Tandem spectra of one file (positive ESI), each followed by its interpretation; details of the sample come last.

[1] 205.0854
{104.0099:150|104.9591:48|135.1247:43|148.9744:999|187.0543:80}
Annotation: Tentative composition C12H13O3+. This scan alone may not settle the call. Much of the strong signal is not assigned to this ion. Elutes at 29.4 min.

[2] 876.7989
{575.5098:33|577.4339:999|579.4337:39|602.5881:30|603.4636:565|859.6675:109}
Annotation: Ion formula C55H106NO6+; adduct and structure open. This scan alone may not settle the call. Much of the strong signal is not assigned to this ion. Elutes at 29.3 min.

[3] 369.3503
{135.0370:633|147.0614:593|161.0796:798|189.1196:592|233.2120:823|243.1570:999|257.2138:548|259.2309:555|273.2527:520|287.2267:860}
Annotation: Ion formula C27H45+; adduct and structure open. This scan alone may not settle the call. Much of the strong signal is not assigned to this ion. Elutes at 29.3 min.

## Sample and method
Sample origin: Homo sapiens
MS platform: LTQ Velos ETD
Preparation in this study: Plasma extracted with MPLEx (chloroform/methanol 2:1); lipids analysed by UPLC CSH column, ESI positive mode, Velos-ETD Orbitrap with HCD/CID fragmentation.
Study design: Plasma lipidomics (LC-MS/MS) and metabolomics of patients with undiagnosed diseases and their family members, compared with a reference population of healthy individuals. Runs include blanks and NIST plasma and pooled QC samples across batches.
This injection: method: LC-MS/MS lipidomics, positive mode; material: blood plasma; clinical group: undiagnosed disease network participant (proband or relative)
Project: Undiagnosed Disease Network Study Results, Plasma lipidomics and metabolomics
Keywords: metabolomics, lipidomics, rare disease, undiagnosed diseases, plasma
